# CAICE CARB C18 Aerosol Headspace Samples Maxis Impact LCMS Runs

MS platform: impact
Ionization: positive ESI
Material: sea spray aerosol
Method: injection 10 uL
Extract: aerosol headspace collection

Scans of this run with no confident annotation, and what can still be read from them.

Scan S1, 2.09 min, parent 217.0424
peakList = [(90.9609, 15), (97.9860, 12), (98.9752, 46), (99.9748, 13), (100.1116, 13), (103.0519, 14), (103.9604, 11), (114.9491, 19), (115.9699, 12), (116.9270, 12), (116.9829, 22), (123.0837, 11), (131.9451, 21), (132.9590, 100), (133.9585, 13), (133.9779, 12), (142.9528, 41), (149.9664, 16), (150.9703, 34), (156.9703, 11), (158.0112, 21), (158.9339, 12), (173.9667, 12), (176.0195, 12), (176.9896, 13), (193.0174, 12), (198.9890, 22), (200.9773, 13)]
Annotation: Unknown.

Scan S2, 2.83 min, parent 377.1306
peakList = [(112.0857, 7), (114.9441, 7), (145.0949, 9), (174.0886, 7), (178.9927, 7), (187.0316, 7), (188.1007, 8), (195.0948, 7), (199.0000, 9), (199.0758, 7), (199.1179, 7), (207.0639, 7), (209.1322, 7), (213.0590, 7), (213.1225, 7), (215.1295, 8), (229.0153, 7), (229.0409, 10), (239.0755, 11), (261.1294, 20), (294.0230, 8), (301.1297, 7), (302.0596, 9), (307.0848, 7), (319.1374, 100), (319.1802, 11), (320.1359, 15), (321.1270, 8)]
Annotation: Formula candidates: C19H19F2N2O4+, score 0.23.

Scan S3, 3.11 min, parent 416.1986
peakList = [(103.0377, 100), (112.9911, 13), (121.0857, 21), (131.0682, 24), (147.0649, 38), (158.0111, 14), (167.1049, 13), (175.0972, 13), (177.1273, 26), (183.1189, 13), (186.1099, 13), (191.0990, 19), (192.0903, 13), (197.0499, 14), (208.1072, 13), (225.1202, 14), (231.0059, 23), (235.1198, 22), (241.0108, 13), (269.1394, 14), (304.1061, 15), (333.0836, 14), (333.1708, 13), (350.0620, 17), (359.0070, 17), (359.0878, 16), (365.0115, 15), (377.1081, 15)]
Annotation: Fragments with one fitting formula: 121.0857 C5H13O3+, 103.0377 C4H7O3+.

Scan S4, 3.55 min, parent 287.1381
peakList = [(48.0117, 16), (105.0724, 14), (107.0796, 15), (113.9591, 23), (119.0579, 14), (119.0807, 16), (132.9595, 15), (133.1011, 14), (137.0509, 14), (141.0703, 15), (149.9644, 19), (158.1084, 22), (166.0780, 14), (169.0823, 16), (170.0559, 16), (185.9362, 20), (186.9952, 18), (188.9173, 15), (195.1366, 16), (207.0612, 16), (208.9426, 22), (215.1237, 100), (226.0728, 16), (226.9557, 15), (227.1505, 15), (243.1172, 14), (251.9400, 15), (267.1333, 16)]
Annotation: Precursor loses HF to 267.1333. Fragments with one fitting formula: 107.0796 C3H11N2O2+.

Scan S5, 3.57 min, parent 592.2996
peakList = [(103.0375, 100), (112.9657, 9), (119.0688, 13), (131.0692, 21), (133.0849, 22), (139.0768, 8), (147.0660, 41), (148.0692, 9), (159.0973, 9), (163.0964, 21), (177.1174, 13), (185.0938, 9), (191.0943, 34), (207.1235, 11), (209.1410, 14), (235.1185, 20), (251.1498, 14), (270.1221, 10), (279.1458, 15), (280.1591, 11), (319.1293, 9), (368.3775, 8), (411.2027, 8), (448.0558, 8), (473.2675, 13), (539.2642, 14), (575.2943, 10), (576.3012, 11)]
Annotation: Fragments with one fitting formula: 119.0688 C5H11O3+, 103.0375 C4H7O3+.

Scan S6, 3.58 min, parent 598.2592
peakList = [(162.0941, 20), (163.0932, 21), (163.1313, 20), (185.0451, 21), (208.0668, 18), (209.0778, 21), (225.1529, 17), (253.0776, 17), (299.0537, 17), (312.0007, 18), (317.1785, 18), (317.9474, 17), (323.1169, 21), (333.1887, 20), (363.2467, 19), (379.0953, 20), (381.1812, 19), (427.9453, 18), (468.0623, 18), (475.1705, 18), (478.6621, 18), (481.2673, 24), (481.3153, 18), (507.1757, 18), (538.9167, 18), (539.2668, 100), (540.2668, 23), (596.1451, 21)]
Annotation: Fragments with one fitting formula: 163.1313 C8H19O3+.

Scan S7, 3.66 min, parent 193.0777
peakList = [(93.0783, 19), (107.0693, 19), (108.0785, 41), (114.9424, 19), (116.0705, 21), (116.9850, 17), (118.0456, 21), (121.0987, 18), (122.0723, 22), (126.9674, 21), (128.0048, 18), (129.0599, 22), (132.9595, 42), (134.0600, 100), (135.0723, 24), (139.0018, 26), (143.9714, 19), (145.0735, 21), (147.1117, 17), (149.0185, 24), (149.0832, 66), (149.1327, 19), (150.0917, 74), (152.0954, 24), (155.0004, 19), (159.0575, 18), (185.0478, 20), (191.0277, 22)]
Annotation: Precursor loses C2H5NO2 to 118.0456. Fragments with one fitting formula: 116.0705 C5H10NO2+.

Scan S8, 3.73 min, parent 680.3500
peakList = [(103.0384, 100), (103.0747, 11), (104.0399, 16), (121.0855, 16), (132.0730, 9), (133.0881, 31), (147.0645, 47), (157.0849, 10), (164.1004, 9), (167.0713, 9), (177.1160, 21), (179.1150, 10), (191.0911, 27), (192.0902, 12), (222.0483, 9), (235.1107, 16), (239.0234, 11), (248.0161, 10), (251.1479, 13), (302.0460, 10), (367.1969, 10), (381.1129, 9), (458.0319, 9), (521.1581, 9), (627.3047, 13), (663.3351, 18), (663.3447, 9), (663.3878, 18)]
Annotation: Fragments with one fitting formula: 121.0855 C5H13O3+, 103.0384 C4H7O3+.
